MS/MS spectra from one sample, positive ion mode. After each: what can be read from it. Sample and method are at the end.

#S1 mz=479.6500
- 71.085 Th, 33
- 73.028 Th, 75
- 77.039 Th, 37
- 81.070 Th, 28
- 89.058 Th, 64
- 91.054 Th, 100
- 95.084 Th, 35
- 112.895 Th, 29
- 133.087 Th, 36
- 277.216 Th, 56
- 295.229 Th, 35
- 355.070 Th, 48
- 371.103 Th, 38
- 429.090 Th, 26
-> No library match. No confident formula. Fragments with one fitting formula: 81.070 C6H9+, 73.028 C3H5O2+. Retention 809 s.

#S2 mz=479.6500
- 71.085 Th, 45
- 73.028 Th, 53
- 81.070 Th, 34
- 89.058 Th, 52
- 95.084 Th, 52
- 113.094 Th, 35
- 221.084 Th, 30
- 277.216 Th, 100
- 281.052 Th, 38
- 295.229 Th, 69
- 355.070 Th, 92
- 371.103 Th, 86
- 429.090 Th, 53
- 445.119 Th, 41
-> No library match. No confident formula. Fragments with one fitting formula: 81.070 C6H9+, 73.028 C3H5O2+. Retention 807 s.

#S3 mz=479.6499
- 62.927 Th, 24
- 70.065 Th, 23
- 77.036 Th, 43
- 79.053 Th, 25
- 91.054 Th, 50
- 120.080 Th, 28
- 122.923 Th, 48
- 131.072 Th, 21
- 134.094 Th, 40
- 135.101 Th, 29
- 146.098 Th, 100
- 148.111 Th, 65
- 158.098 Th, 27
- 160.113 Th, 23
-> Likely siloxane background ion. A better scan would help confirm this. (p = 0.93). Retention 812 s.

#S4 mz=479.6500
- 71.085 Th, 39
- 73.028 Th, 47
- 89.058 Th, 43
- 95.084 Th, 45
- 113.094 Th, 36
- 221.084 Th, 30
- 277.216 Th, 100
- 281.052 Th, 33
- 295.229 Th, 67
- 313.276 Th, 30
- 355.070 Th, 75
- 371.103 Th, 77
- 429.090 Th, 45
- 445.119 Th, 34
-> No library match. No confident formula. Fragments with one fitting formula: 73.028 C3H5O2+. Retention 807 s.

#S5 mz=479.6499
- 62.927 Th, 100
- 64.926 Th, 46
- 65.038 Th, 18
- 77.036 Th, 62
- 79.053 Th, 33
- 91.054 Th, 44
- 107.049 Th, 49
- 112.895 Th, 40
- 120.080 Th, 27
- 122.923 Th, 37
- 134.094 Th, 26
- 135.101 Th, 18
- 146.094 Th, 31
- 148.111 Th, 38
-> Likely siloxane background ion. A better scan would help confirm this. (p = 0.93). Retention 814 s.

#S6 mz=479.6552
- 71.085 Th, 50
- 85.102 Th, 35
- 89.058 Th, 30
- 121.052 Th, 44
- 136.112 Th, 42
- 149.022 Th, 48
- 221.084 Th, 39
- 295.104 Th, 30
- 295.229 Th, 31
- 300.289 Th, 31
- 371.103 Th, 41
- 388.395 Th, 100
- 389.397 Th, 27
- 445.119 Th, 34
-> Likely siloxane background ion. A better scan would help confirm this. (p = 0.93). Retention 808 s.

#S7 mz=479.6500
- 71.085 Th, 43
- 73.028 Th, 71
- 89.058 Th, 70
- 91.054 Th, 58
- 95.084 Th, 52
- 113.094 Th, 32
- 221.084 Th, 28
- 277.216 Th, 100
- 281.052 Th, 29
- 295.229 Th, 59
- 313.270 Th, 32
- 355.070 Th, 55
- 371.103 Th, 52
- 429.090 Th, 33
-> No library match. No confident formula. Fragments with one fitting formula: 73.028 C3H5O2+. Retention 809 s.

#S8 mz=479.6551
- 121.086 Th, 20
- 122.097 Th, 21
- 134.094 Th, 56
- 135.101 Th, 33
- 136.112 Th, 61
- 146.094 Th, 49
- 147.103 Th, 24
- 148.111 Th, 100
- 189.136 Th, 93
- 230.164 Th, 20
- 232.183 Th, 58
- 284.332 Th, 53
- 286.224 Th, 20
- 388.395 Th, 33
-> Likely siloxane background ion. A better scan would help confirm this. (p = 0.93). Retention 811 s.

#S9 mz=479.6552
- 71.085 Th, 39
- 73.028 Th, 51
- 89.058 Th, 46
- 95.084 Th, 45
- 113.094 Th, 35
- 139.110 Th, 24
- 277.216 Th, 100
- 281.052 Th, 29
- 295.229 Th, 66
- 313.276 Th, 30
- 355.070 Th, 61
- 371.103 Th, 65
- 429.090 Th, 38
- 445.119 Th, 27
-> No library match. No confident formula. Fragments with one fitting formula: 73.028 C3H5O2+. Retention 808 s.

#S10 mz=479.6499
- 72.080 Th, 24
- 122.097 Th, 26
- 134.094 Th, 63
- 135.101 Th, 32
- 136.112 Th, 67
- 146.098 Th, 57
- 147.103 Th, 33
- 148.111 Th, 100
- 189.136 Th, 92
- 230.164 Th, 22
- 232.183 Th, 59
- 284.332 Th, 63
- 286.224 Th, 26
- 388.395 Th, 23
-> Likely siloxane background ion. A better scan would help confirm this. (p = 0.93). Retention 812 s.

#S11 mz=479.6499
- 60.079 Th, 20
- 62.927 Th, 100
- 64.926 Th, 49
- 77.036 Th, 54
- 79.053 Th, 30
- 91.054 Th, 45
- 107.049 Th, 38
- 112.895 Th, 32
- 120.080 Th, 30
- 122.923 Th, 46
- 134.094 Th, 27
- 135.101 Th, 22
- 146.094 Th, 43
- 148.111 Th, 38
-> Likely siloxane background ion. A better scan would help confirm this. (p = 0.93). Retention 813 s.

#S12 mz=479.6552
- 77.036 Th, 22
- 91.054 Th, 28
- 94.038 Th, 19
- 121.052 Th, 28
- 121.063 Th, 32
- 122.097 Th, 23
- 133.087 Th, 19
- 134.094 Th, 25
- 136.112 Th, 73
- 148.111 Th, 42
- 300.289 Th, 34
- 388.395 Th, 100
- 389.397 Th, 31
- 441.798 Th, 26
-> Likely siloxane background ion. A better scan would help confirm this. (p = 0.93). Retention 809 s.

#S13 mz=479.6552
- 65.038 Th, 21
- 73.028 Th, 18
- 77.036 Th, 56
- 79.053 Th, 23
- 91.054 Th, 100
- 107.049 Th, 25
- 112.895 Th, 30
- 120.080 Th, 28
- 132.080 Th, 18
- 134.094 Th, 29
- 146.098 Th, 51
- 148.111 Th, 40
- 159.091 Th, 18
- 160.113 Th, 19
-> Likely siloxane background ion. A better scan would help confirm this. (p = 0.93). Retention 810 s.

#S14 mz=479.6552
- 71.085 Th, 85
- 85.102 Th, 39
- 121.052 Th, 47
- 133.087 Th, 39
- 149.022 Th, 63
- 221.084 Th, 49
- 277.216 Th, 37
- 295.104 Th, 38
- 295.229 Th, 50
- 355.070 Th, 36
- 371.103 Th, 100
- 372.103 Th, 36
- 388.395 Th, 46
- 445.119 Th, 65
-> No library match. No confident formula. Retention 807 s.

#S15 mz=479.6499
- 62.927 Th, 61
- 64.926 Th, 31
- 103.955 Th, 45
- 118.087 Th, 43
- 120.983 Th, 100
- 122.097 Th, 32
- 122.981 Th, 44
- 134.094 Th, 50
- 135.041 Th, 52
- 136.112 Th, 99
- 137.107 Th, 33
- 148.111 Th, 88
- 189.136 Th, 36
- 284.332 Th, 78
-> Likely siloxane background ion. A better scan would help confirm this. (p = 0.93). Retention 813 s.

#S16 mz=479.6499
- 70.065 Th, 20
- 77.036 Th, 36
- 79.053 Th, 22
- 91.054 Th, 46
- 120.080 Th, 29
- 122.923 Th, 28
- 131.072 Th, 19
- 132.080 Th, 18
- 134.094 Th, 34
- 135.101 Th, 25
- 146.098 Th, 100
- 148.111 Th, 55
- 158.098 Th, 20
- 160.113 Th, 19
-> Likely siloxane background ion. A better scan would help confirm this. (p = 0.93). Retention 811 s.

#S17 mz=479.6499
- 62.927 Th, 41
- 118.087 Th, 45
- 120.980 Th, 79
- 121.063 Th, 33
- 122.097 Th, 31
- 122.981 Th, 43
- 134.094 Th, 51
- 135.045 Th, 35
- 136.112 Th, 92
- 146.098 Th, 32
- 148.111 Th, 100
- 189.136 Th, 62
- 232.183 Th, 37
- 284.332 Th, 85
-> Likely siloxane background ion. A better scan would help confirm this. (p = 0.93). Retention 813 s.

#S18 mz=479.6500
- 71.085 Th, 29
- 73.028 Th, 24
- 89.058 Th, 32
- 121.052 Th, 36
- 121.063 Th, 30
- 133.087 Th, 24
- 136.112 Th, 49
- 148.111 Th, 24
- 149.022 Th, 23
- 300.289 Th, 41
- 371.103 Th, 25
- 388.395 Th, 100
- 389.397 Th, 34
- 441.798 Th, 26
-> Likely siloxane background ion. A better scan would help confirm this. (p = 0.93). Retention 809 s.

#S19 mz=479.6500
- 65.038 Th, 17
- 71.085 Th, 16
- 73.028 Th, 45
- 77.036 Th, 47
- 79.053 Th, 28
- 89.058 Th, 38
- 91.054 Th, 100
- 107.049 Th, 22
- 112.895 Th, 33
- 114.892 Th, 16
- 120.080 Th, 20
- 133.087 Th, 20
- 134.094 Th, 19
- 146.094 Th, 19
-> Likely siloxane background ion. A better scan would help confirm this. (p = 0.93). Retention 810 s.

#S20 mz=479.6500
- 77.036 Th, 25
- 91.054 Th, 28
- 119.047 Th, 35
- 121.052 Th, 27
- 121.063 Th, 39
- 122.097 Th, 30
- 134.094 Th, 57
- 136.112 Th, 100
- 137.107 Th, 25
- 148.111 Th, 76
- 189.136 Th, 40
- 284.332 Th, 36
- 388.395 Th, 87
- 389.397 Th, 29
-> Likely siloxane background ion. A better scan would help confirm this. (p = 0.93). Retention 810 s.

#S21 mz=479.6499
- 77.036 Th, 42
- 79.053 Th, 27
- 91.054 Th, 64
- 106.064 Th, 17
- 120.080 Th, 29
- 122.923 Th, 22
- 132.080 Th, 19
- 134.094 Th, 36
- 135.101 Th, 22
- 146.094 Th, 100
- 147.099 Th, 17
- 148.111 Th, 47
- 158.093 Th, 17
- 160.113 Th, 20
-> Likely siloxane background ion. A better scan would help confirm this. (p = 0.93). Retention 811 s.

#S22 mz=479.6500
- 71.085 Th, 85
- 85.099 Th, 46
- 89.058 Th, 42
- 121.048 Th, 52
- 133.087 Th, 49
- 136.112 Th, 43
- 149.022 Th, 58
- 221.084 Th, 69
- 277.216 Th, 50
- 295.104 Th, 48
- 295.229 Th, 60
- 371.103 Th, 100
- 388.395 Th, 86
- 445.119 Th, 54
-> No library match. No confident formula. Fragments with one fitting formula: 136.112 C9H14N+. Retention 808 s.

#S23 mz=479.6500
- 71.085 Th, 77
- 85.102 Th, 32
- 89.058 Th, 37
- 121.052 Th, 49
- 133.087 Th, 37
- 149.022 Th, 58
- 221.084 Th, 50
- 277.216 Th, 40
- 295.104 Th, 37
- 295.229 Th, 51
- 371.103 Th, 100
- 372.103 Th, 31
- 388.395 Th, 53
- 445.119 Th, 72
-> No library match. No confident formula. Retention 807 s.

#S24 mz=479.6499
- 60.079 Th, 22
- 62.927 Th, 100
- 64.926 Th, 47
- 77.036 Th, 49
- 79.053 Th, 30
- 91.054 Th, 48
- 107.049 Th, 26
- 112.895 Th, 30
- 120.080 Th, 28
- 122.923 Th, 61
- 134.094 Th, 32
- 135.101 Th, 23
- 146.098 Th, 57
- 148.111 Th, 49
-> Likely siloxane background ion. A better scan would help confirm this. (p = 0.93). Retention 813 s.

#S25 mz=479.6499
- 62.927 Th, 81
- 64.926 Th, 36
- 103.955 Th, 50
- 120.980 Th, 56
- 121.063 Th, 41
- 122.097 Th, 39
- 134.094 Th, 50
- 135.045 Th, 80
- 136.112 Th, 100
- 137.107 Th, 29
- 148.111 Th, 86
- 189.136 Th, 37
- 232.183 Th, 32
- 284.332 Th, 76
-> Likely siloxane background ion. A better scan would help confirm this. (p = 0.93). Retention 814 s.

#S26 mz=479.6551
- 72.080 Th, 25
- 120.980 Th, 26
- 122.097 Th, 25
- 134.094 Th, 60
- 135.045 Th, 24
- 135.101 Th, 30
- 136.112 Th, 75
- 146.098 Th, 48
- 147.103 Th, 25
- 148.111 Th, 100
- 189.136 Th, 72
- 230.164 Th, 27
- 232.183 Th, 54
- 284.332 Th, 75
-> Likely siloxane background ion. A better scan would help confirm this. (p = 0.93). Retention 812 s.

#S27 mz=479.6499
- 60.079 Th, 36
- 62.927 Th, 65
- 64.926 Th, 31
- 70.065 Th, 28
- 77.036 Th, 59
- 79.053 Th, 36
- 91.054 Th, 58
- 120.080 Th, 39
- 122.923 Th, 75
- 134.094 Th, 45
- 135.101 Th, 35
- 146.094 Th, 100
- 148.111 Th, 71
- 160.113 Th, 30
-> Likely siloxane background ion. A better scan would help confirm this. (p = 0.93). Retention 812 s.

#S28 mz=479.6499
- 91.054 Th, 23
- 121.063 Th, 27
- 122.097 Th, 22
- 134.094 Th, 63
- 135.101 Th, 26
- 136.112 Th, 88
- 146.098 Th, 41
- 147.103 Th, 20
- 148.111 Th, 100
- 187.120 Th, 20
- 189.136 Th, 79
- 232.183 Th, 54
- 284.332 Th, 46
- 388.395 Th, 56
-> Likely siloxane background ion. A better scan would help confirm this. (p = 0.93). Retention 811 s.

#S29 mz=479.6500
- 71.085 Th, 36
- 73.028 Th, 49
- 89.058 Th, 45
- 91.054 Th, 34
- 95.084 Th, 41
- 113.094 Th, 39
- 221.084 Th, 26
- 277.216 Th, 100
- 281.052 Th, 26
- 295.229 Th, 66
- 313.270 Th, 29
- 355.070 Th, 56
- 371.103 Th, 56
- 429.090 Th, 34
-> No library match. No confident formula. Fragments with one fitting formula: 73.028 C3H5O2+. Retention 808 s.

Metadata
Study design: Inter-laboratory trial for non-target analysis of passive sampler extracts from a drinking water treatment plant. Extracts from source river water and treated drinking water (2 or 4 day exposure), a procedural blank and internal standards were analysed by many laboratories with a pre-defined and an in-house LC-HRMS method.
This injection: method: in-house method, reversed-phase LC-HRMS; run type: blank
Tags: Network
